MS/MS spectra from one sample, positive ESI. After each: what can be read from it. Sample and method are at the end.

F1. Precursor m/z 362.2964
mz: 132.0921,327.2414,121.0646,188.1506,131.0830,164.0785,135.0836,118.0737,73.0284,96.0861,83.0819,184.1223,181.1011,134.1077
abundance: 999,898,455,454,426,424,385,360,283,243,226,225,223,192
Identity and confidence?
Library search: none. No formula scored well. By mass alone: 73.0284 C3H5O2+. RT 3.8 min.

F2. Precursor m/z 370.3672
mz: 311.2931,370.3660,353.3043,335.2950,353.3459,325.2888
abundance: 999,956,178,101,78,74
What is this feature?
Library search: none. Formula candidates: C23H48NO2+ (31% of fragment height). Neutral losses: C3H9N to 311.2931. RT 3.8 min.

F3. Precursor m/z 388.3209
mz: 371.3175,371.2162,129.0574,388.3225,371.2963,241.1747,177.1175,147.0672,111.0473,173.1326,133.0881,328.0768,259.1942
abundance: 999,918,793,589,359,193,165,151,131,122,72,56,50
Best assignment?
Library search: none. No formula scored well. Neutral losses: NH3 to 371.2963. By mass alone: 173.1326 C13H17+. RT 3.8 min.

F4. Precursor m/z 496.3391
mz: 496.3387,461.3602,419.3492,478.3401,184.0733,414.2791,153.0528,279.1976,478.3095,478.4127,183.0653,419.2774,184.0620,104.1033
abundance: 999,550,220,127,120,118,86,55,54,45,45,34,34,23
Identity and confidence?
Best ion formula, uncertain: C24H51NO7P+. RT 3.8 min.

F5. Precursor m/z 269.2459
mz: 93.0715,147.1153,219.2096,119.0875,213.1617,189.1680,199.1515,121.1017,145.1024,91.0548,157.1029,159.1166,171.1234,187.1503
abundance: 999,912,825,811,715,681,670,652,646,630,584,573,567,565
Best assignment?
Best ion formula, uncertain: C17H33O2+. This ion alone may not settle the call. RT 3.8 min.

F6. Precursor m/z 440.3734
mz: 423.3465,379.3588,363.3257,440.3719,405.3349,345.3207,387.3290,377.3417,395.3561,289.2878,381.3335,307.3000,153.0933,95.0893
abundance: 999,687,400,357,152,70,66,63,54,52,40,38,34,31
ann: C26H47O4+ (NH3 lost),C25H47O2+ (CH3NO2 lost),C24H43O2+ (C2H7NO2 lost),C26H50NO4+ (precursor),C26H45O3+ (H2O + NH3 lost),-,-,C25H45O2+ (CH5NO2 lost),-,C21H37+,-,-,-,-
What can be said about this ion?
Best ion formula, uncertain: C26H50NO4+. RT 3.8 min.

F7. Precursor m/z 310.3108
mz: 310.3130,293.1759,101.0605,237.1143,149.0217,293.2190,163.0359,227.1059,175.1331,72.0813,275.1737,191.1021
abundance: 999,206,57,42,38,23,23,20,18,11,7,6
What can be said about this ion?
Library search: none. No formula scored well. By mass alone: 101.0605 C5H9O2+, 72.0813 C4H10N+. RT 3.8 min.

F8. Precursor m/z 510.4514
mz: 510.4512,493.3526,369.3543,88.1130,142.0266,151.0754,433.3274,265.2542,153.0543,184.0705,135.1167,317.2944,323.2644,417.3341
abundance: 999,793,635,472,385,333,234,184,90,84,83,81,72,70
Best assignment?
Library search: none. No formula scored well. By mass alone: 135.1167 C10H15+, 88.1130 C5H14N+. RT 3.9 min.

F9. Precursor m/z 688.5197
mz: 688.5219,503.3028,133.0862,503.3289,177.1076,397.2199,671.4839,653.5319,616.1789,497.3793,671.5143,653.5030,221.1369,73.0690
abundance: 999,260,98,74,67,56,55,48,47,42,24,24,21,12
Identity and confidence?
Best ion formula, uncertain: C34H74NO12+. This spectrum alone may not be enough to confirm it. RT 3.9 min.

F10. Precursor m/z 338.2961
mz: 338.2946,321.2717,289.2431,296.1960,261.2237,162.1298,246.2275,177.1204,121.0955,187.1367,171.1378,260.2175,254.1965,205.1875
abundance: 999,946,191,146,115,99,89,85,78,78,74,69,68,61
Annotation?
Best ion formula, uncertain: C21H38NO2+. The selected precursor is its M+2 isotope peak. RT 3.9 min.

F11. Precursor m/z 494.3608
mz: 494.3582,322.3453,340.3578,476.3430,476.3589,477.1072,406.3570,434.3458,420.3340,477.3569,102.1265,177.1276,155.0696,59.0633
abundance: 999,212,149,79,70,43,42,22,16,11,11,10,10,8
ann: C25H53NO6P+ (precursor),C22H44N+,C22H46NO+,-,-,-,-,-,-,-,-,C12H17O+,C8H11O3+,-
Identity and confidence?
Probably LPE O-20:1, C25H52NO6P, as [M+H]+. RT 3.9 min.

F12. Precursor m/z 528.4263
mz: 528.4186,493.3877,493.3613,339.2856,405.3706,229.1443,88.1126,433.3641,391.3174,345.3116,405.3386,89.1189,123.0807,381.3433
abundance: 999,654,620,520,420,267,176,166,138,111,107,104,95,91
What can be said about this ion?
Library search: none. No formula scored well. By mass alone: 123.0807 C8H11O+, 88.1126 C5H14N+. RT 3.9 min.

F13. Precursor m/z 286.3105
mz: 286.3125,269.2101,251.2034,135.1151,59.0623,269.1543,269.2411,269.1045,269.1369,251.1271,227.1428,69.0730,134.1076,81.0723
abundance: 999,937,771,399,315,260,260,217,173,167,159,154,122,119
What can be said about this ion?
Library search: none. No formula scored well. RT 3.9 min.

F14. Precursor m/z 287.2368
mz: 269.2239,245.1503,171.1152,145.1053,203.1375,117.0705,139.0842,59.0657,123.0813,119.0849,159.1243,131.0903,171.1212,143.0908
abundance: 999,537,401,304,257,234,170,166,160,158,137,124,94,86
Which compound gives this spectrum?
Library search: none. No formula scored well. By mass alone: 123.0813 C8H11O+, 119.0849 C9H11+, 117.0705 C9H9+. RT 3.9 min.

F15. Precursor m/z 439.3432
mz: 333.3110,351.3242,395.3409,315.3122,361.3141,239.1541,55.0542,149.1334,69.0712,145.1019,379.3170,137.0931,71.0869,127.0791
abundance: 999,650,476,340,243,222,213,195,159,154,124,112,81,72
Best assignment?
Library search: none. No formula scored well. By mass alone: 149.1334 C11H17+, 145.1019 C11H13+, 55.0542 C4H7+. RT 3.9 min.

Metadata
Source: Mus musculus
Material: liver tissue (pooled)
Genotype: Bmal1 knockdown (shBmal1 adenovirus)
Method: positive mode
Treatment: 5% ethanol diet, 10 days
Title: Metabolomics Workbench ST000674 - GNPS - Bmal1-ethanol based diet and liver injury
Repository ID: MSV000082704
